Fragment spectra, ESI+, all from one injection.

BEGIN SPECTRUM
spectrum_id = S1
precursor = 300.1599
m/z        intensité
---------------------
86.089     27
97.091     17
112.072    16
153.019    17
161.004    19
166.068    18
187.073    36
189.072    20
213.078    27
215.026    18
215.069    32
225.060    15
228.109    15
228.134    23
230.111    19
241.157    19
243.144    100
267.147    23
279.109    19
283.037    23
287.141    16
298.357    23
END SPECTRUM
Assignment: Ion formula probably C18H22NO3+. A better scan would help confirm this. Much of the strong signal is not assigned to this ion. Retention 3.5 min.

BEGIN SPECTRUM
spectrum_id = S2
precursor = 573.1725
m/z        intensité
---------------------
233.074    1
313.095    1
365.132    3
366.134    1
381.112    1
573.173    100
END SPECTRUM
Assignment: Likely formula C30H30O10 ([M+Na]+, ion C30H30NaO10+). Another ion of the same compound would help confirm this. Retention 4.5 min.

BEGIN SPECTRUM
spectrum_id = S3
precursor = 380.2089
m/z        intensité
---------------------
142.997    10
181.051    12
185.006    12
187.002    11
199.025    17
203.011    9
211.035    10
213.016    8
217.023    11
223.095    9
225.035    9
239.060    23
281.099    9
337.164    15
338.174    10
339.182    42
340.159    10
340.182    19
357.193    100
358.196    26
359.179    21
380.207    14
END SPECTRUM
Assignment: Low-mass fragments fit 142.997 C5H3O5+. Retention 5.5 min.

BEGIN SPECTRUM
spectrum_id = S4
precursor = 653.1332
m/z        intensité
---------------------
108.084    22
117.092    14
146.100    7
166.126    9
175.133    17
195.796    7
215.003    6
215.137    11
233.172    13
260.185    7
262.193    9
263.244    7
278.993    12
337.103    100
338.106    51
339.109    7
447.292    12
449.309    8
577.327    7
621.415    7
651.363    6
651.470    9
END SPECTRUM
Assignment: Tentative formulas, best first: C20H33N2O20S+ (score 0.10, explains 63%). Retention 5.6 min.

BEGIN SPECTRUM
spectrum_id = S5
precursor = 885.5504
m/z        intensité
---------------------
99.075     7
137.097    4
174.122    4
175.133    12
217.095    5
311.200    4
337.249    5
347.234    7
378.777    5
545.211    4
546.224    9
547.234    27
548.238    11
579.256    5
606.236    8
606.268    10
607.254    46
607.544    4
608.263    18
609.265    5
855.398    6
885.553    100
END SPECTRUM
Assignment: Ion formula probably C55H73N4O6+. Likely class: Tetrapyrroles and derivatives. Retention 6.8 min.
Fragment ions: 137.097 = C9H13O+; 174.122 = C7H16N3O2+; 175.133 = C9H19O3+; 217.095 = C12H13N2O2+; 311.200 = C21H27O2+; 545.211 = C33H29N4O4+; 546.224 = C35H32NO5+; 547.234 = C33H31N4O4+; 579.256 = C34H35N4O5+; 607.254 = C35H35N4O6+; 885.553 = C55H73N4O6+ precursor
Ranked candidates for C55H72N4O6 [M+H]+: 21% Pheophytin-b, C=Cc1c(C)c2cc3nc(c4c5[nH]c(cc6nc(cc1[nH]2)C(C=O)=C6CC)c(C)c5C(=O)C4C(=O)OC)C(CCC(=O)OCC=C(C)CCCC(C)CCCC(C)CCCC(C)C)C3C; 6% C=CC1=C(C)c2cc3[nH]c(c4c5nc(cc6[nH]c(cc1n2)c(C=O)c6CC)C(C)=C5C(=O)C4C(=O)OC)C(CCC(=O)OCC=C(C)CCCC(C)CCCC(C)CCCC(C)C)C3C; 3% CCC1=C(C)c2cc3[nH]c(cc4nc(c5c6[nH]c(cc1n2)c(C)c6C(=O)C=5C(=O)OC)C(CCC(=O)OCC=C(C)CCCC(C)CCCC(C)CCCC(C)C)=C4C)c(C)c3=C(C)O; 3% C=CC1=C(C)c2cc3[nH]c(c4c5[nH]c(cc6nc(cc1n2)C(C=O)=C6CC)c(C)c5C(O)=C4C(=O)OC)C(CCC(=O)OCC=C(C)CCCC(C)CCCC(C)CCCC(C)C)C3C; 3% CCC1=C(C)c2cc3[nH]c(cc4nc(c5c6[nH]c(cc1n2)c(C)c6C(O)=C5C(=O)OC)C(CCC(=O)OCC=C(C)CCCC(C)CCCC(C)CCCC(C)C)=C4C)c(C)c3C(C)=O; 64% other

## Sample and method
Sample origin: Homo sapiens
Mass spectrometer: maXis
Run details: clinical group: healthy; material: feces
Dataset: DrugMetabolism
